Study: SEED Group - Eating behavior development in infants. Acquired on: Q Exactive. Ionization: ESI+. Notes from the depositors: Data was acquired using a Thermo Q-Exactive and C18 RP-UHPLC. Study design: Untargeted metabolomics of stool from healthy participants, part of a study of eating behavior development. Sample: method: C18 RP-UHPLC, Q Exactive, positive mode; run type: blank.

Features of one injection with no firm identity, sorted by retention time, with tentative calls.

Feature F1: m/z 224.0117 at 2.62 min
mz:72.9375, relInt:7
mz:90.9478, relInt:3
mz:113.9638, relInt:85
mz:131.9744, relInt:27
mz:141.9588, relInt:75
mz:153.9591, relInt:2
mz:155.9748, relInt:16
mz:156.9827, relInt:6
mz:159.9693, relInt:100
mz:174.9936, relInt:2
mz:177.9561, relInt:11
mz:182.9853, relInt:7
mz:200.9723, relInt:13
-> Likely inorganic or metal-containing ion. Confidence 0.80.

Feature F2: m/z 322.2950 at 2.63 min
mz:57.0704, relInt:16, assignment:C4H9+
mz:71.0858, relInt:18, assignment:C5H11+
mz:85.1012, relInt:15, assignment:C6H13+
mz:89.0598, relInt:98
mz:107.0704, relInt:6, assignment:C4H11O3+
mz:133.0859, relInt:19
mz:151.0966, relInt:100, assignment:C6H15O4+
mz:305.2682, relInt:9, assignment:C17H37O4+ loss of NH3
-> Tentatively 2-[2-(2-undecoxyethoxy)ethoxy]ethanol, CCCCCCCCCCCOCCOCCOCCO or a related isomer (C17H36O4, [M+NH4]+). Class: Organooxygen compounds. Confidence 0.53.
Candidates for C17H36O4 [M+NH4]+, with the chance of each: 2-[2-(2-undecoxyethoxy)ethoxy]ethanol, CCCCCCCCCCCOCCOCCOCCO: 0.42; none of these: 0.58

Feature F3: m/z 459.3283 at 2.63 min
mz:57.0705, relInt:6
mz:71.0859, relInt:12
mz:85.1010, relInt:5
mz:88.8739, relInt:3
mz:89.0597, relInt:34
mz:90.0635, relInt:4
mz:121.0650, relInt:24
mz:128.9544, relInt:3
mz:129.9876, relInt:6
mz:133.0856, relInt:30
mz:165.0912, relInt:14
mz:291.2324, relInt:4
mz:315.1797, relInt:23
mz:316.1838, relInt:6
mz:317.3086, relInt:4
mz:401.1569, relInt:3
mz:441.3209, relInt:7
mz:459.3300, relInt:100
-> Formula candidates: C23H48NaO7+ (score 0.65, explains 64%). The first would be C23H48O7 as [M+Na]+. Under C23H48NaO7+: fragment formulas: 441.3209 C23H46NaO6+, 165.0912 C10H13O2+, 133.0856 C6H13O3+, 121.0650 C8H9O+, 89.0597 C4H9O2+, 85.1010 C6H13+, 71.0859 C5H11+, 57.0705 C4H9+. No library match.

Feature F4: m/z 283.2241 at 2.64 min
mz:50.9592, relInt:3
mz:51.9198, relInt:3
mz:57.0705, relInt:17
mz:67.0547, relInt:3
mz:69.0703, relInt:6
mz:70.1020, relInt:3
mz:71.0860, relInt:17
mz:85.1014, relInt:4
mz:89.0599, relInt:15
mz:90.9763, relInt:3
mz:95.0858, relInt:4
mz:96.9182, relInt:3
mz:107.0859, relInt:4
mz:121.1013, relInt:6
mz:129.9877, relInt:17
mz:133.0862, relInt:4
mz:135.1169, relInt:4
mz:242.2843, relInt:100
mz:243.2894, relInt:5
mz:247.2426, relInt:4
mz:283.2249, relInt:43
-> No confident formula. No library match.

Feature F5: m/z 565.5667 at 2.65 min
mz:281.2957, relInt:25, assignment:C18H37N2+
mz:282.2786, relInt:100, assignment:C18H36NO+
mz:283.2823, relInt:8
mz:299.3051, relInt:17, assignment:C18H39N2O+
mz:309.3262, relInt:33, assignment:C20H41N2+
mz:310.3098, relInt:97, assignment:C20H40NO+
mz:310.3461, relInt:3
mz:311.3134, relInt:8
mz:327.3366, relInt:23, assignment:C20H43N2O+
mz:565.5648, relInt:8, assignment:C36H73N2O2+ (precursor)
-> Tentatively N-[2-(hexadecanoylamino)ethyl]octadecanamide, CCCCCCCCCCCCCCCCCC(=O)NCCNC(=O)CCCCCCCCCCCCCCC or a related isomer (C36H72N2O2, [M+H]+). Confidence 0.52.
Candidates for C36H72N2O2 [M+H]+, with the chance of each: N-[2-(hexadecanoylamino)ethyl]octadecanamide, CCCCCCCCCCCCCCCCCC(=O)NCCNC(=O)CCCCCCCCCCCCCCC: 0.43; none of these: 0.57

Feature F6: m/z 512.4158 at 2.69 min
mz:57.0703, relInt:27, assignment:C4H9+
mz:71.0859, relInt:24, assignment:C5H11+
mz:73.0288, relInt:6, assignment:C3H5O2+
mz:85.1014, relInt:10, assignment:C6H13+
mz:87.0443, relInt:7, assignment:C4H7O2+
mz:89.0598, relInt:100, assignment:C4H9O2+
mz:132.9535, relInt:4
mz:133.0860, relInt:60, assignment:C6H13O3+
mz:167.1081, relInt:5
mz:177.1120, relInt:11, assignment:C8H17O4+
mz:204.9299, relInt:4
mz:327.1996, relInt:6, assignment:C14H31O8+
-> Tentatively Dodecylheptaglycol, CCCCCCCCCCCCOCCOCCOCCOCCOCCOCCOCCO or a related isomer (C26H54O8, [M+NH4]+). Class: Organooxygen compounds. Confidence 0.52.
Candidates for C26H54O8 [M+NH4]+, with the chance of each: Dodecylheptaglycol, CCCCCCCCCCCCOCCOCCOCCOCCOCCOCCOCCO: 0.52; none of these: 0.48

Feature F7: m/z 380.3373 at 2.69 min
mz:57.0704, relInt:28, assignment:C4H9+
mz:71.0859, relInt:28, assignment:C5H11+
mz:73.0651, relInt:3
mz:85.1013, relInt:18, assignment:C6H13+
mz:89.0598, relInt:100
mz:90.9764, relInt:4
mz:107.0702, relInt:8, assignment:C4H11O3+
mz:107.9668, relInt:9
mz:133.0861, relInt:46
mz:151.0966, relInt:8, assignment:C6H15O4+
mz:158.9640, relInt:2
mz:177.1123, relInt:9
mz:195.1229, relInt:41, assignment:C8H19O5+
mz:257.2458, relInt:2
mz:363.3109, relInt:34, assignment:C20H43O5+ loss of NH3
-> [M+NH4]+ of C20H42O5; probably 3,6,9,12-Tetraoxatetracosan-1-ol, CCCCCCCCCCCCOCCOCCOCCOCCO or a near isomer. Confidence 0.79.
Candidates for C20H42O5 [M+NH4]+, with the chance of each: 3,6,9,12-Tetraoxatetracosan-1-ol, CCCCCCCCCCCCOCCOCCOCCOCCO: 0.79; 2-[2-[2-[2-(5-methylundecoxy)ethoxy]ethoxy]ethoxy]ethanol, CCCCCCC(C)CCCCOCCOCCOCCOCCO: 0.05; none of these: 0.16

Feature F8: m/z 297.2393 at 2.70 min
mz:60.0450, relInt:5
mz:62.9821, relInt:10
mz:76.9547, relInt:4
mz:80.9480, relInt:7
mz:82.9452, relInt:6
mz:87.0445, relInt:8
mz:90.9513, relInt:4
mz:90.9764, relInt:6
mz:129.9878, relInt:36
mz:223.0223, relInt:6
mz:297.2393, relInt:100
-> No confident formula. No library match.

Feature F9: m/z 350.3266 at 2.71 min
mz:57.0704, relInt:32, assignment:C4H9+
mz:71.0858, relInt:30, assignment:C5H11+
mz:73.0287, relInt:5, assignment:C3H5O2+
mz:85.1013, relInt:24, assignment:C6H13+
mz:89.0598, relInt:84
mz:90.0629, relInt:2
mz:99.1166, relInt:3
mz:107.0703, relInt:6, assignment:C4H11O3+
mz:129.9875, relInt:5
mz:133.0859, relInt:16
mz:151.0966, relInt:100, assignment:C6H15O4+
mz:152.0999, relInt:4
mz:333.2996, relInt:13, assignment:C19H41O4+ loss of NH3
-> Tentatively 2-[2-(2-tridecoxyethoxy)ethoxy]ethanol, CCCCCCCCCCCCCOCCOCCOCCO or a related isomer (C19H40O4, [M+NH4]+). Confidence 0.52.
Candidates for C19H40O4 [M+NH4]+, with the chance of each: 2-[2-(2-tridecoxyethoxy)ethoxy]ethanol, CCCCCCCCCCCCCOCCOCCOCCO: 0.42; 2-[2-[2-(11-methyldodecoxy)ethoxy]ethoxy]ethanol, CC(C)CCCCCCCCCCOCCOCCOCCO: 0.07; none of these: 0.51

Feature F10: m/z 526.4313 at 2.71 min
mz:57.0704, relInt:28, assignment:C4H9+
mz:71.0859, relInt:24, assignment:C5H11+
mz:85.1012, relInt:12, assignment:C6H13+
mz:89.0598, relInt:100
mz:99.1169, relInt:2
mz:117.0911, relInt:3
mz:133.0859, relInt:73
mz:177.1122, relInt:18
mz:221.1379, relInt:2
mz:227.2011, relInt:2
mz:283.1745, relInt:2
mz:327.2009, relInt:21, assignment:C14H31O8+
mz:509.4054, relInt:2
-> Tentatively CCCCCCCCCCCCCOCCOCCOCCOCCOCCOCCOCCO or a related isomer (C27H56O8, [M+NH4]+). Confidence 0.53.
Candidates for C27H56O8 [M+NH4]+, with the chance of each: CCCCCCCCCCCCCOCCOCCOCCOCCOCCOCCOCCO: 0.41; CC(C)CCCCCCCCCCOCCOCCOCCOCCOCCOCCOCCO: 0.04; none of these: 0.55

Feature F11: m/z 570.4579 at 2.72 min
mz:57.0704, relInt:21, assignment:C4H9+
mz:71.0860, relInt:19, assignment:C5H11+
mz:73.0652, relInt:3
mz:85.1014, relInt:15, assignment:C6H13+
mz:87.0438, relInt:3
mz:89.0598, relInt:100, assignment:C4H9O2+
mz:99.1170, relInt:3
mz:117.0913, relInt:3
mz:133.0861, relInt:69, assignment:C6H13O3+
mz:171.0789, relInt:2
mz:177.1116, relInt:16, assignment:C8H17O4+
mz:183.2112, relInt:2
mz:227.2008, relInt:4, assignment:C14H27O2+
mz:371.2267, relInt:10, assignment:C16H35O9+
mz:501.2397, relInt:3
-> Tentatively CCCCCCCCCCCCCOCCOCCOCCOCCOCCOCCOCCOCCO or a related isomer (C29H60O9, [M+NH4]+). Confidence 0.53.
Candidates for C29H60O9 [M+NH4]+, with the chance of each: CCCCCCCCCCCCCOCCOCCOCCOCCOCCOCCOCCOCCO: 0.45; CC(C)CCCCCCCCCCOCCOCCOCCOCCOCCOCCOCCOCCO: 0.05; CCCCCCCCCCCC(C)OCCOCCOCCOCCOCCOCCOCCOCCO: 0.04; none of these: 0.46

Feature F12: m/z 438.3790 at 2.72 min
mz:57.0704, relInt:19, assignment:C4H9+
mz:71.0858, relInt:21, assignment:C5H11+
mz:85.1013, relInt:15, assignment:C6H13+
mz:89.0598, relInt:100
mz:90.0630, relInt:2
mz:107.0704, relInt:3
mz:133.0860, relInt:65
mz:134.0892, relInt:2
mz:151.0965, relInt:5, assignment:C6H15O4+
mz:177.1122, relInt:11
mz:195.1229, relInt:4
mz:239.1491, relInt:58, assignment:C10H23O6+
mz:240.1517, relInt:4
mz:371.1624, relInt:3
mz:421.3528, relInt:12, assignment:C23H49O6+ loss of NH3
-> C23H52NO6+; most likely C23H48O6 as [M+NH4]+. No structure assigned. Confidence 0.89.
Candidates for C23H48O6 [M+NH4]+, with the chance of each: 2-[2-[2-[2-(2-tridecoxyethoxy)ethoxy]ethoxy]ethoxy]ethanol, CCCCCCCCCCCCCOCCOCCOCCOCCOCCO: 0.13; CCCCCCCCCCCC(C)OCCOCCOCCOCCOCCO (in silico): 0.08; CCCCCCCC(CCCCC)OCCOCCOCCOCCOCCO: 0.03; none of these: 0.76

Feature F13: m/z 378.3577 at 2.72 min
mz:57.0705, relInt:19, assignment:C4H9+
mz:60.0126, relInt:3
mz:71.0860, relInt:23, assignment:C5H11+
mz:73.0288, relInt:4
mz:85.1014, relInt:20, assignment:C6H13+
mz:87.0443, relInt:6, assignment:C4H7O2+
mz:89.0598, relInt:100
mz:101.0447, relInt:4
mz:107.0704, relInt:7, assignment:C4H11O3+
mz:133.0858, relInt:36
mz:134.0895, relInt:7
mz:151.0969, relInt:37, assignment:C6H15O4+
mz:175.0342, relInt:5
mz:177.1133, relInt:7
mz:180.0189, relInt:4
mz:195.1232, relInt:32
mz:196.1264, relInt:5
mz:255.2327, relInt:20
-> C21H48NO4+; most likely C21H44O4 as [M+NH4]+. No structure assigned. Confidence 0.72.
Candidates for C21H44O4 [M+NH4]+, with the chance of each: 2-[2-(2-pentadecoxyethoxy)ethoxy]ethanol, CCCCCCCCCCCCCCCOCCOCCOCCO: 0.55; none of these: 0.45

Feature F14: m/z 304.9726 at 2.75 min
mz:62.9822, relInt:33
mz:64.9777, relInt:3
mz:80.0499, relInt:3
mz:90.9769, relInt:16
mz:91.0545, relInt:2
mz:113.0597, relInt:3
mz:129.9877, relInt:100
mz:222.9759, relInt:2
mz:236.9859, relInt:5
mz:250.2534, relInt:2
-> Likely inorganic or metal-containing ion. Confidence 0.80.

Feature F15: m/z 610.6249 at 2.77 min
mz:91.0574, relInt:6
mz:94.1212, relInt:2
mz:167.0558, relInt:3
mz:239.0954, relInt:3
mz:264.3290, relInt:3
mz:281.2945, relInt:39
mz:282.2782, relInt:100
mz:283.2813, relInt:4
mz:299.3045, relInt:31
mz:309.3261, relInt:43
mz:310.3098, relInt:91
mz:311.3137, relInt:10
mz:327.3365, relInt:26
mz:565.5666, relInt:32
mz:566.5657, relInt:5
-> Losses from the precursor: C2H7N to 565.5666. Formula candidates: C38H80N3O2+ (score 0.67, explains 74%). The first would be C38H79N3O2 as [M+H]+. Under C38H80N3O2+: fragments: 565.5666 C36H73N2O2+, 327.3365 C20H43N2O+, 310.3098 C20H40NO+, 309.3261 C20H41N2+, 299.3045 C18H39N2O+, 282.2782 C18H36NO+, 281.2945 C18H37N2+. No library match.
